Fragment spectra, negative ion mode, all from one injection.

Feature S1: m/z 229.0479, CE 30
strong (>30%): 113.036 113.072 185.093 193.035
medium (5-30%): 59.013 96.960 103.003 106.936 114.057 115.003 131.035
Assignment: Unknown. Observed at 0.7 min.

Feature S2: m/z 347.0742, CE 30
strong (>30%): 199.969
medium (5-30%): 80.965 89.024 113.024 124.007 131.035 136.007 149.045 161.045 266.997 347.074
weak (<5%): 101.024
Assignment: No annotation. Observed at 0.7 min.

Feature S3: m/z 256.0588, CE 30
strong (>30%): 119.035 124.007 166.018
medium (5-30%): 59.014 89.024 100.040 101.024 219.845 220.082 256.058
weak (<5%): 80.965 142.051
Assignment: Assigned ions: 119.035 C4H7O4-, 101.024 C4H5O3-, 100.040 C4H6NO2-. Composition C8H15ClNO6-; not identified further. Observed at 0.7 min.

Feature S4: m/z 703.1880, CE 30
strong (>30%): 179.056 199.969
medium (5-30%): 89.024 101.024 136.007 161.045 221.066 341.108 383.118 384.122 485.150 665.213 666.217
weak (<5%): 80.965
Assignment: No confident match or formula. Observed at 0.7 min.

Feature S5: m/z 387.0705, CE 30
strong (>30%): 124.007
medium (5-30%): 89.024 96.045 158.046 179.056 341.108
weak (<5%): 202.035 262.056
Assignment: Ranked ion formulas (unconfirmed): C13H16N4O8P- (93% of fragment height); C11H19N2O11S- (93% of fragment height). The first would be C13H17N4O8P as [M-H]-. Observed at 0.7 min.

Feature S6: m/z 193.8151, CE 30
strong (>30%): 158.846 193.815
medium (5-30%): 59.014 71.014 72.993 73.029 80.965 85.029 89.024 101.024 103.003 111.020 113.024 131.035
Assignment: No annotation. The spectrum may be mixed. Observed at 0.7 min.

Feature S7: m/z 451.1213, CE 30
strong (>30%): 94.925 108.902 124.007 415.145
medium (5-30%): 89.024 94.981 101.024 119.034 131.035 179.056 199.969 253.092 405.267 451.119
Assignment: Fragments: 415.145 C15H27O13-, 179.056 C6H11O6-, 89.024 C3H5O3-. C15H28ClO13-; most likely C15H28O13 as [M+Cl]-. No structure assigned. Observed at 0.7 min.

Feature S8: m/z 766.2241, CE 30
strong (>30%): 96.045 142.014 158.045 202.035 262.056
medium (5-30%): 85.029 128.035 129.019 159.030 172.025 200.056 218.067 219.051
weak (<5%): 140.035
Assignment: Unassigned. Observed at 0.7 min.

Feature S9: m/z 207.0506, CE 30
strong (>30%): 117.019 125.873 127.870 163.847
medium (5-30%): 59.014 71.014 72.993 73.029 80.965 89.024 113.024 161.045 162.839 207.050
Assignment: Tentative composition C7H11O7-. Observed at 0.7 min.

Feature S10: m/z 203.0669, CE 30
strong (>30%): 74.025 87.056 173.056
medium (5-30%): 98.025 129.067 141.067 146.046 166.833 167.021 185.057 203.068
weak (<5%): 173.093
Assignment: Tentatively 2-[[(2S)-2-acetamido-3-hydroxypropanoyl]amino]acetic acid, CC(=O)NC(CO)C(=O)NCC(=O)O or a related isomer (C7H12N2O5, [M-H]-). Class: Carboxylic acids and derivatives. Observed at 0.7 min.
Candidates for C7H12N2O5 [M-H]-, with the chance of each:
2-[[(2S)-2-acetamido-3-hydroxypropanoyl]amino]acetic acid, CC(=O)NC(CO)C(=O)NCC(=O)O 53%
2-[(2-acetamidoacetyl)amino]-3-hydroxypropanoic acid, CC(=O)NCC(=O)NC(CO)C(=O)O 4%
something else 43%

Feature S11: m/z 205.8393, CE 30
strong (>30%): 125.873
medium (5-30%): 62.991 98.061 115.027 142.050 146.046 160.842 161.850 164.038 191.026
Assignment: Neutral losses: CO2 to 161.850. Observed at 0.7 min.

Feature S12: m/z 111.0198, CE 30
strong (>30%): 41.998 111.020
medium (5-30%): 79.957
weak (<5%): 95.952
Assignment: C4H3N2O2-; most likely C4H4N2O2 as [M-H]-. No structure assigned. The spectrum may be mixed. Observed at 0.7 min.
Candidates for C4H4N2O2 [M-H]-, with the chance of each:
Uracil, O=c1cc[nH]c(=O)[nH]1 36%
something else 64%

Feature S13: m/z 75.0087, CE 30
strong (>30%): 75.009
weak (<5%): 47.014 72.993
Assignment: Tentative composition C2H3O3-. May be an in-source fragment. Observed at 0.7 min.

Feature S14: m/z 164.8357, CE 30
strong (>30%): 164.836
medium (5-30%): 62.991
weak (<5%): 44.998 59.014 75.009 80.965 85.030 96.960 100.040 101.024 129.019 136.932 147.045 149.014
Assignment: No annotation. Observed at 0.8 min.

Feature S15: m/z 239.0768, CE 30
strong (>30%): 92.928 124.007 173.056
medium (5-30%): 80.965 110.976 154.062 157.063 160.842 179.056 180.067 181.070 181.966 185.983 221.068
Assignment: Tentative composition C8H15O8-. This scan alone may not settle the call. Much of the strong signal is not assigned to this ion. Observed at 0.8 min.

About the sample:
Species: Mus musculus
Instrument: Thermo Orbitrap Exploris 120
Sample metadata: material: ileal contents; extract: 80% methanol-water; treatment: sodium fluoride (gavage); time: 8 weeks; strain: C57BL/6J; dose: 24 mg/kg
Dataset: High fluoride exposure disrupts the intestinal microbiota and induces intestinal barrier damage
